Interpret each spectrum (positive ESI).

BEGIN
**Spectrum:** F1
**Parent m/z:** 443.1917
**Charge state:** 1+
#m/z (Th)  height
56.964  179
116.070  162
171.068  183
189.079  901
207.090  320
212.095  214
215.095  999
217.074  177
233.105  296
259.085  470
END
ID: Reads as calcium adduct ion (CaC18H33N3O7+). Confidence 0.52. RT = 3.5 min

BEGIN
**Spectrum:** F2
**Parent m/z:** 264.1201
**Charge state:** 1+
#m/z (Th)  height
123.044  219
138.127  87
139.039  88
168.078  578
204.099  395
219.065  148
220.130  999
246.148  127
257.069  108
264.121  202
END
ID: Likely formula C12H19NO4 ([M+Na]+, ion C12H19NNaO4+). This scan alone may not settle the call. Confidence 0.84. RT = 3.6 min.
Peak assignments: 264.121 C12H19NNaO4+ precursor; 220.130 C11H19NNaO2+ loss of CO2; 204.099 C10H15NNaO2+ loss of C2H4O2; 139.039 C7H7O3+; 138.127 C9H16N+; 123.044 C7H7O2+

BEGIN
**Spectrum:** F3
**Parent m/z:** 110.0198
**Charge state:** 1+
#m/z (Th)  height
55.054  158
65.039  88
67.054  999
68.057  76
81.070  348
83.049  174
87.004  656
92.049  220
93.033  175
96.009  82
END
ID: By mass alone: 65.039 C5H5+. No confident formula. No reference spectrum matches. RT = 3.8 min

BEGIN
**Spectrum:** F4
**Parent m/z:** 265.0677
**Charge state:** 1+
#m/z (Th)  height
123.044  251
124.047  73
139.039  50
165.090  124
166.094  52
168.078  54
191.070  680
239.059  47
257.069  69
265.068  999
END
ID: Likely formula C11H14O6 ([M+Na]+, ion C11H14NaO6+). Another ion of the same compound would help confirm this. Confidence 0.71. RT = 3.4 min.
Peak assignments: 265.068 C11H14NaO6+ precursor; 191.070 C11H11O3+ loss of H3NaO3; 139.039 C7H7O3+; 123.044 C7H7O2+

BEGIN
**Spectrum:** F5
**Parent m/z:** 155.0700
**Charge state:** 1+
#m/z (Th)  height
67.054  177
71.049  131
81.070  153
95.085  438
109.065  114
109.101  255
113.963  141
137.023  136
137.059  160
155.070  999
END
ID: Losses from the precursor: H2O to 137.059, CH2O2 to 109.065, C2H2O3 to 81.070. By mass alone: 137.059 C8H9O2+, 109.065 C7H9O+, 95.085 C7H11+, 81.070 C6H9+, 71.049 C4H7O+, 67.054 C5H7+. No confident formula. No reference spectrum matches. RT = 3.8 min

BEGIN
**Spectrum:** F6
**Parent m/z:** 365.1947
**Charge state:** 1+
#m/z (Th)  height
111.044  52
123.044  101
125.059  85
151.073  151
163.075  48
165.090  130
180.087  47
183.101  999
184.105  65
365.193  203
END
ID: Tentative composition C20H29O6+. Confidence 0.71. RT = 3.5 min.
Peak assignments: 365.193 C20H29O6+ precursor; 183.101 C10H15O3+; 165.090 C10H13O2+; 163.075 C10H11O2+; 125.059 C7H9O2+; 123.044 C7H7O2+; 111.044 C6H7O2+

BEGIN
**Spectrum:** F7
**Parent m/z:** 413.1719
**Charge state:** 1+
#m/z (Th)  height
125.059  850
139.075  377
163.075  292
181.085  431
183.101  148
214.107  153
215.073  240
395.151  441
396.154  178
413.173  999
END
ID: By mass alone: 125.059 C7H9O2+. No confident formula. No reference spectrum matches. RT = 3.7 min

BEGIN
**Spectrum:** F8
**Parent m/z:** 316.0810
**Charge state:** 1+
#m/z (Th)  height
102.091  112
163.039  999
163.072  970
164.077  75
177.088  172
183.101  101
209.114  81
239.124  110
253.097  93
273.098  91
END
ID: Tentative composition C16H14NO6+. RT = 3.8 min

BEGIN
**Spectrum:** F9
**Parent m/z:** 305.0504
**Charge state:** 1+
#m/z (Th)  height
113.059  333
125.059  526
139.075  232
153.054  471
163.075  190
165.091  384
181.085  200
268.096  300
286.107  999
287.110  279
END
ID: By mass alone: 113.059 C6H9O2+. No confident formula. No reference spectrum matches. RT = 3.5 min

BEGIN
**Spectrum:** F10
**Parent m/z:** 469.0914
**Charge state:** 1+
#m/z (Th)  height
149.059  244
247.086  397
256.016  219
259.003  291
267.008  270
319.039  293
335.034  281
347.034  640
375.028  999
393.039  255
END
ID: Likely metal adduct ion. Confidence 0.60. RT = 3.8 min

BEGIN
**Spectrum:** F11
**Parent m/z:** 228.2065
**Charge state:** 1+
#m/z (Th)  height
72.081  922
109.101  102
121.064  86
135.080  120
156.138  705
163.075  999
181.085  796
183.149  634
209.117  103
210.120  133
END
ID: The ion is C12H26N3O+. This scan alone may not settle the call. Confidence 0.94. RT = 3.5 min.
Peak assignments: 183.149 C10H19N2O+ loss of C2H7N; 156.138 C9H18NO+ loss of C3H8N2; 121.064 C8H9O+; 109.101 C8H13+; 72.081 C4H10N+

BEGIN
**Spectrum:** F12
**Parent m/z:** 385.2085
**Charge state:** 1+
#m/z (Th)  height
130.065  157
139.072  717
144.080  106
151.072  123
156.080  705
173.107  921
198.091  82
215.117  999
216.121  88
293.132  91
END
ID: By mass alone: 173.107 C11H13N2+, 156.080 C11H10N+, 144.080 C10H10N+, 130.065 C9H8N+. Commonly read as 130.065 (indole methylene), though other structures fit. No confident formula. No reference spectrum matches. RT = 3.5 min

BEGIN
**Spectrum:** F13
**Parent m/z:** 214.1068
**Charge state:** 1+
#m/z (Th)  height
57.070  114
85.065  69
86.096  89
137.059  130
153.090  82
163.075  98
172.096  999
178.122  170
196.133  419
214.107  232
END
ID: Likely formula C10H15NO4 ([M+H]+, ion C10H16NO4+). Confidence 0.83. RT = 3.5 min.
Peak assignments: 214.107 C10H16NO4+ precursor; 172.096 C8H14NO3+ loss of C2H2O; 153.090 C9H13O2+ loss of CH3NO2; 137.059 C8H9O2+ loss of C2H7NO2; 86.096 C5H12N+; 85.065 C5H9O+; 57.070 C4H9+

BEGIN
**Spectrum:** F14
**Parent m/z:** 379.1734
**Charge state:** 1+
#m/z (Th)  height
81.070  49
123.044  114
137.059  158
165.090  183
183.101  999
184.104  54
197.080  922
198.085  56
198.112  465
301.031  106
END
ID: Likely formula C20H26O7 ([M+H]+, ion C20H27O7+). Confidence 0.70. RT = 3.3 min.
Chance of each structure for C20H26O7 [M+H]+: CC(=O)CC1CCCC=CC(=O)OC(CC(C)=O)CCC(=O)C=CC(=O)O1 (in silico), p=0.15; 4,7,9,9'-Tetrahydroxy-3,3'-dimethoxy-8-O-4'-neolignan, COc1cc(C(O)C(CO)Oc2ccc(CCCO)cc2OC)ccc1O, p=0.05; other, p=0.80
Peak assignments: 197.080 C10H13O4+; 183.101 C10H15O3+; 165.090 C10H13O2+; 137.059 C8H9O2+; 123.044 C7H7O2+; 81.070 C6H9+

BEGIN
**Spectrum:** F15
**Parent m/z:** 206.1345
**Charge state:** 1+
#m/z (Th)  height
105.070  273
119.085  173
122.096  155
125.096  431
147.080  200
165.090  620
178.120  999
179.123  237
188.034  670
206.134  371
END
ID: No confident formula. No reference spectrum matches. RT = 3.6 min

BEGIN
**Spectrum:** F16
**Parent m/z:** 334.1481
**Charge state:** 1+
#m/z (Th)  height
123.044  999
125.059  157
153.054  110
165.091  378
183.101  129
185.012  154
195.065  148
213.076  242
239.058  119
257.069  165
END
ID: Tentative composition C14H24NO8+. Another ion of the same compound would help confirm this. Confidence 0.56. RT = 3.4 min.
Peak assignments: 213.076 C10H13O5+; 183.101 C10H15O3+; 165.091 C10H13O2+; 153.054 C8H9O3+; 125.059 C7H9O2+; 123.044 C7H7O2+

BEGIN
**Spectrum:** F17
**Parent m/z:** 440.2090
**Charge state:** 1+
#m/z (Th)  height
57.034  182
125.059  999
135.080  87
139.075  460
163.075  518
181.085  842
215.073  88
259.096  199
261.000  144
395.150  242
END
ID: Candidate ion formulas, none certain: C22H34NO6S+ (score 0.79, explains 95%). Under C22H34NO6S+: fragment formulas: 395.150 C20H27O6S+, 259.096 C15H15O4+, 215.073 C10H15O3S+, 181.085 C10H13O3+, 163.075 C10H11O2+, 139.075 C8H11O2+, 135.080 C9H11O+, 125.059 C7H9O2+, 57.034 C3H5O+. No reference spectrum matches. RT = 3.8 min

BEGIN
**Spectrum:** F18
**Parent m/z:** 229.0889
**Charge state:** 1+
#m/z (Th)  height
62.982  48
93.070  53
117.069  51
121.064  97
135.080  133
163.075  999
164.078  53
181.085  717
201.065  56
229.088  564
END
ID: Likely formula C11H16O3S ([M+H]+, ion C11H17O3S+). Confidence 0.86. RT = 3.7 min.
Peak assignments: 229.088 C11H17O3S+ precursor; 181.085 C10H13O3+ loss of CH4S; 163.075 C10H11O2+ loss of CH6OS; 135.080 C9H11O+ loss of C2H6O2S; 121.064 C8H9O+; 117.069 C9H9+; 93.070 C7H9+

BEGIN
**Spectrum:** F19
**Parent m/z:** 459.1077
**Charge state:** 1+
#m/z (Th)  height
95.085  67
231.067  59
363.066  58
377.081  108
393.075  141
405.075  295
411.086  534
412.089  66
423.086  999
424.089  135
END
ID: Losses from the precursor: 2 H2O to 423.086, 3 H2O to 405.075. By mass alone: 95.085 C7H11+. No confident formula. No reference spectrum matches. RT = 3.5 min

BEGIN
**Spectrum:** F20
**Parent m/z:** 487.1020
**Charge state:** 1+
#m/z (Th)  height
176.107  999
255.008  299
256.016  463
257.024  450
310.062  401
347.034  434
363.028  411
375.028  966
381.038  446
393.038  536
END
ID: Likely metal adduct ion. Confidence 0.59. RT = 3.8 min

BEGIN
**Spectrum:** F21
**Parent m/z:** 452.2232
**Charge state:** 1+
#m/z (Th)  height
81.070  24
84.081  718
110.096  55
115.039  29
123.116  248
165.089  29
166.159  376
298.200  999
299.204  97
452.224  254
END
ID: [M+Na]+ of C21H35NO8; best candidate, uncertain: COC(=O)CCC(=O)OCCN1C(C)(C)CC(OC(=O)CCC(=O)OC)CC1(C)C. Confidence 0.52. RT = 3.4 min.
Chance of each structure for C21H35NO8 [M+Na]+: COC(=O)CCC(=O)OCCN1C(C)(C)CC(OC(=O)CCC(=O)OC)CC1(C)C, p=0.52; other, p=0.48
Peak assignments: 452.224 C21H35NNaO8+ precursor; 298.200 C16H28NO4+; 166.159 C11H20N+; 123.116 C9H15+; 110.096 C7H12N+; 84.081 C5H10N+

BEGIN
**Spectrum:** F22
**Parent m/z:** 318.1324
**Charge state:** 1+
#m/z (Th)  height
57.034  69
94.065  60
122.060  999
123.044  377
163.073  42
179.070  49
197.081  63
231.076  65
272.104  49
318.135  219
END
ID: Candidate ion formulas, none certain: C17H20NO5+ (score 0.84, explains 78%). If right, neutral C17H19NO5, [M+H]+. Under C17H20NO5+: assigned ions: 197.081 C10H13O4+, 179.070 C10H11O3+, 123.044 C7H7O2+, 122.060 C7H8NO+, 94.065 C6H8N+, 57.034 C3H5O+. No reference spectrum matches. RT = 3.4 min

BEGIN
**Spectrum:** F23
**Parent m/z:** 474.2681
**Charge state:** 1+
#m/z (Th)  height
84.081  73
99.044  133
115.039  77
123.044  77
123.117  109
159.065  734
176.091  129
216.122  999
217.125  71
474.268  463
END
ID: Tentative composition C23H40NO9+. This scan alone may not settle the call. Confidence 0.84. RT = 3.6 min.
Peak assignments: 474.268 C23H40NO9+ precursor; 216.122 C10H18NO4+; 176.091 C7H14NO4+; 159.065 C7H11O4+; 123.117 C9H15+; 123.044 C7H7O2+; 115.039 C5H7O3+; 99.044 C5H7O2+; 84.081 C5H10N+

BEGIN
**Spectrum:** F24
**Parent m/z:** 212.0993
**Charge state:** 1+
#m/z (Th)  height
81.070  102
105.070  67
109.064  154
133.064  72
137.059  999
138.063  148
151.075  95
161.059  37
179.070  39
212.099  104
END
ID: The ion is C11H15O4+. The selected precursor is its M+1 isotope peak. Confidence 0.98. RT = 3.6 min

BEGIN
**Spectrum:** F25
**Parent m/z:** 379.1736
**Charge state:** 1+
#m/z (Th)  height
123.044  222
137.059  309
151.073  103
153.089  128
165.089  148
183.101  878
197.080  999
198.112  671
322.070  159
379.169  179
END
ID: Tentative composition C20H27O7+. Confidence 0.72. RT = 3.7 min.
Chance of each structure for C20H26O7 [M+H]+: CC(=O)CC1CCCC=CC(=O)OC(CC(C)=O)CCC(=O)C=CC(=O)O1 (in silico), p=0.15; 4,7,9,9'-Tetrahydroxy-3,3'-dimethoxy-8-O-4'-neolignan, COc1cc(C(O)C(CO)Oc2ccc(CCCO)cc2OC)ccc1O, p=0.05; other, p=0.80
Peak assignments: 197.080 C10H13O4+; 183.101 C10H15O3+; 137.059 C8H9O2+; 123.044 C7H7O2+

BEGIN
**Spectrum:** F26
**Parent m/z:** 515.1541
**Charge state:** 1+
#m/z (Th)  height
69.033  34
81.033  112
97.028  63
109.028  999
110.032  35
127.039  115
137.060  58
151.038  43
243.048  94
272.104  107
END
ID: By mass alone: 137.060 C8H9O2+, 127.039 C6H7O3+, 109.028 C6H5O2+, 97.028 C5H5O2+, 81.033 C5H5O+. No confident formula. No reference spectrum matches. RT = 3.4 min

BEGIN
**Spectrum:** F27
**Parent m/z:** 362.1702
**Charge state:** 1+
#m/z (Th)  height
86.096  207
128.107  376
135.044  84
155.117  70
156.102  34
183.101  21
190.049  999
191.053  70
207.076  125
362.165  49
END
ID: Tentative composition C18H24N3O5+. Confidence 0.51. RT = 3.5 min.
Peak assignments: 207.076 C10H11N2O3+; 190.049 C10H8NO3+; 155.117 C8H15N2O+; 135.044 C8H7O2+; 128.107 C7H14NO+; 86.096 C5H12N+

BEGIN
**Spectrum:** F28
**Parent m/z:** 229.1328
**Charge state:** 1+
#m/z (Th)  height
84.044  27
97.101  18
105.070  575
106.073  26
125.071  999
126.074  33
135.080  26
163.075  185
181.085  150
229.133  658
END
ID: Likely formula C14H16N2O ([M+H]+, ion C14H17N2O+). Confidence 0.86. RT = 3.8 min.
Peak assignments: 229.133 C14H17N2O+ precursor; 125.071 C6H9N2O+; 105.070 C8H9+

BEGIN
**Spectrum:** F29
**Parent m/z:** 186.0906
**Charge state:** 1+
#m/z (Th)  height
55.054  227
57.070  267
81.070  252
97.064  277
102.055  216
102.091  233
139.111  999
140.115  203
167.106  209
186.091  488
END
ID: The ion is C12H12NO+. This scan alone may not settle the call. RT = 3.5 min

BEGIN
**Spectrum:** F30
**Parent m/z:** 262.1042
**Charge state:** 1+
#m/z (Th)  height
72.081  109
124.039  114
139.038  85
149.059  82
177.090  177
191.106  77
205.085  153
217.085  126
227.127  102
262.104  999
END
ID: Likely formula C12H17NO4 ([M+Na]+, ion C12H17NNaO4+). This scan alone may not settle the call. Confidence 0.74. RT = 3.7 min.
Chance of each structure for C12H17NO4 [M+Na]+: Dihydroisoflavipucine, Cc1cc2c(c(=O)[nH]1)OC(C(O)CC(C)C)O2, p=0.14; other, p=0.86
Peak assignments: 262.104 C12H17NNaO4+ precursor; 205.085 C12H13O3+ loss of H4NNaO; 191.106 C12H15O2+ loss of H2NNaO2; 177.090 C11H13O2+ loss of CH4NNaO2; 149.059 C9H9O2+; 139.038 C7H7O3+; 124.039 C6H6NO2+; 72.081 C4H10N+

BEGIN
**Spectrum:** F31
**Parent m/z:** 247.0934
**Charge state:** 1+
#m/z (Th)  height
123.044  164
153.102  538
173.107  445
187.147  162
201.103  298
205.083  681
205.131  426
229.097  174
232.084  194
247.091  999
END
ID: Likely formula C12H16O4 ([M+Na]+, ion C12H16NaO4+). RT = 3.7 min

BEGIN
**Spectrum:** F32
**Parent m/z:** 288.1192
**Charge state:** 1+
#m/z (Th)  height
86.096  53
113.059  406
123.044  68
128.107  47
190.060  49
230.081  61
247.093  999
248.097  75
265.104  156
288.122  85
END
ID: By mass alone: 123.044 C7H7O2+, 113.059 C6H9O2+, 86.096 C5H12N+. No confident formula. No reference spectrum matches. RT = 3.7 min

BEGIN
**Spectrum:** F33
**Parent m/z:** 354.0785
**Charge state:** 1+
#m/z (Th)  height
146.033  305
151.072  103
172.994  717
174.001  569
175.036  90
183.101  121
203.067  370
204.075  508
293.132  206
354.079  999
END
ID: No confident formula. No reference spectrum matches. RT = 3.4 min

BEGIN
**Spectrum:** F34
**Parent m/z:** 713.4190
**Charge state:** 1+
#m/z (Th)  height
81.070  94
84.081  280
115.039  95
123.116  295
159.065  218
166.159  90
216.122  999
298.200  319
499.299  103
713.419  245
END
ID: Tentative composition C36H61N2O12+. Confidence 0.67. RT = 3.5 min.
Peak assignments: 713.419 C36H61N2O12+ precursor; 499.299 C25H43N2O8+; 298.200 C16H28NO4+; 216.122 C10H18NO4+; 166.159 C11H20N+; 159.065 C7H11O4+; 123.116 C9H15+; 115.039 C5H7O3+; 84.081 C5H10N+; 81.070 C6H9+

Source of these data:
Organism: Alternaria
Instrument: Q Exactive
Study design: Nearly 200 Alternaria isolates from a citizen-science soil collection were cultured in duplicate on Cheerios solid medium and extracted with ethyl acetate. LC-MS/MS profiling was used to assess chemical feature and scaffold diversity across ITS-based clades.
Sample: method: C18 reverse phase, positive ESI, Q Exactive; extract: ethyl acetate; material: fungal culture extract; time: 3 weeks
Project: Chemical and Genetic Fungal Diversity
